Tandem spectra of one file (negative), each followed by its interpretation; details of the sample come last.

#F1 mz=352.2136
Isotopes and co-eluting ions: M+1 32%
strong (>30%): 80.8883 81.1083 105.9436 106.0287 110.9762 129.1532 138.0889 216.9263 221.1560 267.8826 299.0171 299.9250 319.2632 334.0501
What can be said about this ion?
Tentative composition C19H30NO5-. A better scan would help confirm this. Much of the strong signal is not assigned to this ion. Eluted at 1156 s. CE 77.

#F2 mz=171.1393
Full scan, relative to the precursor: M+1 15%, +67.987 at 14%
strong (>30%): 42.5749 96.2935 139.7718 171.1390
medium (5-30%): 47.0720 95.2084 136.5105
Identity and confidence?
The ion is C10H19O2-. A better scan would help confirm this. Much of the strong signal is not assigned to this ion. Eluted at 1157 s. CE 77.

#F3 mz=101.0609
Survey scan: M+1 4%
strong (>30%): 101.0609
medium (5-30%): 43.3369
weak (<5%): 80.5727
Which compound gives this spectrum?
The ion is C5H9O2-. A better scan would help confirm this. Eluted at 1158 s. CE 77.

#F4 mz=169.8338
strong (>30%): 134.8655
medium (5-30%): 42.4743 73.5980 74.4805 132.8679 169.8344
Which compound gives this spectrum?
Reads as inorganic or metal-containing ion. A better scan would help confirm this. Eluted at 1158 s. CE 77.

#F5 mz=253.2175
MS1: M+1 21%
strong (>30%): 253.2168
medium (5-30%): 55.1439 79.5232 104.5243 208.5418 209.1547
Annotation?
The ion is C16H29O2-. A better scan would help confirm this. Eluted at 1158 s. CE 77.

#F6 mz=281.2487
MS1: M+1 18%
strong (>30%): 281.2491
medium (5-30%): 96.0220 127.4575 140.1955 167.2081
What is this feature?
The ion is C18H33O2-. A better scan would help confirm this. Eluted at 1158 s. CE 77.

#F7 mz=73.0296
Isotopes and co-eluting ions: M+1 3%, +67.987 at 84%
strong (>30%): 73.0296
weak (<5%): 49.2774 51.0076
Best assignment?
Tentative composition C3H5O2-. A better scan would help confirm this. Eluted at 1158 s. CE 77.

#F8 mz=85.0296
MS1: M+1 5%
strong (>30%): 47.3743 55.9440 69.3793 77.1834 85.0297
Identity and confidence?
Tentative composition C4H5O2-. A better scan would help confirm this. Much of the strong signal is not assigned to this ion. Eluted at 1158 s. CE 77.

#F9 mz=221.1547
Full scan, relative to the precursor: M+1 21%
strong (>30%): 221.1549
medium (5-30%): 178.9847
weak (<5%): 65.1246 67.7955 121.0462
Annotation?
The ion is C14H21O2-. A better scan would help confirm this. Eluted at 1158 s. CE 77.

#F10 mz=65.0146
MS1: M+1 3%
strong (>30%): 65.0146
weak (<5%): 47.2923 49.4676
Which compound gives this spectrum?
The ion is C3HN2-. A better scan would help confirm this. Eluted at 1159 s. CE 77.

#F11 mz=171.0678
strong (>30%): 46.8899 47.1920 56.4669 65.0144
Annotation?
The ion is C9H7N4-. A better scan would help confirm this. The spectrum may be mixed. Eluted at 1159 s. CE 77.

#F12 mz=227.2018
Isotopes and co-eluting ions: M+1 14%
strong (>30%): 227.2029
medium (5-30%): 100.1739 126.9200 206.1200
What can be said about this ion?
Tentative composition C14H27O2-. A better scan would help confirm this. Eluted at 1160 s. CE 77.

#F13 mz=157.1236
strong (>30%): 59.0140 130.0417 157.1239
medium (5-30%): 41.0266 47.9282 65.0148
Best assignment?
Ion C9H17O2-, likely [M-H]- of C9H18O2; structure open. The spectrum may be mixed. Eluted at 1160 s. CE 77.

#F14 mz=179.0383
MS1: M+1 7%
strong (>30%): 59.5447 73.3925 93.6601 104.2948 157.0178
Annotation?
Tentative composition C6H11O4S-. A better scan would help confirm this. Much of the strong signal is not assigned to this ion. Eluted at 1160 s. CE 77.

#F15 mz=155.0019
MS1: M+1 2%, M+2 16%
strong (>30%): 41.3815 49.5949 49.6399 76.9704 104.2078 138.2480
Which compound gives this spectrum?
The ion is C3H7O5S-. A better scan would help confirm this. Eluted at 1160 s. CE 77.

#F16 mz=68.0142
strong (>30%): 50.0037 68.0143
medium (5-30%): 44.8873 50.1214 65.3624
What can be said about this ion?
Ion C3H2NO-, likely [M-H]- of C3H3NO; structure open. A better scan would help confirm this. Eluted at 1160 s. CE 77.
Assigned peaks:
  50.0037 C3N-
  68.0143 C3H2NO- precursor

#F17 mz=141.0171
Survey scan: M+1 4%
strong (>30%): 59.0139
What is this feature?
Tentative composition C4H6NaO4-. This ion alone may not settle the call. Eluted at 1161 s. CE 77.
Assigned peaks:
  59.0139 C2H3O2-

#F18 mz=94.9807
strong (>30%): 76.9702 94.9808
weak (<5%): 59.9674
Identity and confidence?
Ion CH3O3S-, likely [M-H]- of CH4O3S; structure open. A better scan would help confirm this. Eluted at 1161 s. CE 77.
Assigned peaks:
  76.9702 CHO2S-
  94.9808 CH3O3S- precursor
Candidates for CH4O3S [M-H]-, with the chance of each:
  0.29 Methanesulfonic acid, CS(=O)(=O)O
  0.05 C=S(=O)(O)O
  0.03 hydroxymethanesulfinic acid, O=S(O)CO
  0.63 none of these

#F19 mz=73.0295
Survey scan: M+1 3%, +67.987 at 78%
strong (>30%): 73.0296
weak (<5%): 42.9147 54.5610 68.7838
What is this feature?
The ion is C3H5O2-. A better scan would help confirm this. Eluted at 1161 s. CE 77.

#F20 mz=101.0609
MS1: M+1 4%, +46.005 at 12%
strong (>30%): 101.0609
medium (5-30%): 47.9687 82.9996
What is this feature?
The ion is C5H9O2-. A better scan would help confirm this. Eluted at 1161 s. CE 77.

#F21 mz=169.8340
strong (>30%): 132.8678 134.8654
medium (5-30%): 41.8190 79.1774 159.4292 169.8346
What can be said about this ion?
Reads as inorganic or metal-containing ion. A better scan would help confirm this. Eluted at 1161 s. CE 77.

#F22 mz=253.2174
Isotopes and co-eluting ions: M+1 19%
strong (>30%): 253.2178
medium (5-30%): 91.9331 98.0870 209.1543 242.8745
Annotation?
Ion C16H29O2-, likely [M-H]- of C16H30O2; structure open. Eluted at 1162 s. CE 77.

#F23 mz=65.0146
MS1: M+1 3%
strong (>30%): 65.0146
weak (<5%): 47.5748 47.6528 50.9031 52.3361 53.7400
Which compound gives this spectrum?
The ion is C3HN2-. A better scan would help confirm this. Eluted at 1162 s. CE 77.

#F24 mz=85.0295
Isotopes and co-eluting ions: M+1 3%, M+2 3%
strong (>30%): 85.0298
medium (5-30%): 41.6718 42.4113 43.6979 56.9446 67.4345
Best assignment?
Tentative composition C4H5O2-. A better scan would help confirm this. Much of the strong signal is not assigned to this ion. Eluted at 1162 s. CE 77.

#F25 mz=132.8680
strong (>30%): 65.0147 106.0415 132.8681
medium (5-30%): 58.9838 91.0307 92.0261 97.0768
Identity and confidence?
No confident match or formula. Eluted at 1162 s. CE 77.

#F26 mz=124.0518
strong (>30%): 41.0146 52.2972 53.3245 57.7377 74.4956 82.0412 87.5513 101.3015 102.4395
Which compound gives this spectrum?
The ion is C5H6N3O-. A better scan would help confirm this. The spectrum may be mixed. Eluted at 1162 s. CE 77.

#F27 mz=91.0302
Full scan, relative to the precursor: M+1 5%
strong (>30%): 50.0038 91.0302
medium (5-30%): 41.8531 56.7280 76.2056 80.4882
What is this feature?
The ion is C5H3N2-. A better scan would help confirm this. Eluted at 1163 s. CE 77.

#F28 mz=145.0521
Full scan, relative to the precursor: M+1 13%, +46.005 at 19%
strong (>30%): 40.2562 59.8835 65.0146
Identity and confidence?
The ion is C7H5N4-. A better scan would help confirm this. Much of the strong signal is not assigned to this ion. Eluted at 1163 s. CE 77.

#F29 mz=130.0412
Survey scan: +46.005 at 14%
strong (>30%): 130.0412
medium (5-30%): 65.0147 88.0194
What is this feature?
Ion C7H4N3-, likely [M-H]- of C7H5N3; structure open. Eluted at 1163 s. CE 77.
Assigned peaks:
  65.0147 C3HN2-
  130.0412 C7H4N3- precursor

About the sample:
Species: Escherichia coli
Mass spectrometer: Thermo Orbitrap Exploris 240
This injection: strain: clinical isolate; dose: 4x MIC; time: 0 h; material: bacterial cell pellet
Dataset: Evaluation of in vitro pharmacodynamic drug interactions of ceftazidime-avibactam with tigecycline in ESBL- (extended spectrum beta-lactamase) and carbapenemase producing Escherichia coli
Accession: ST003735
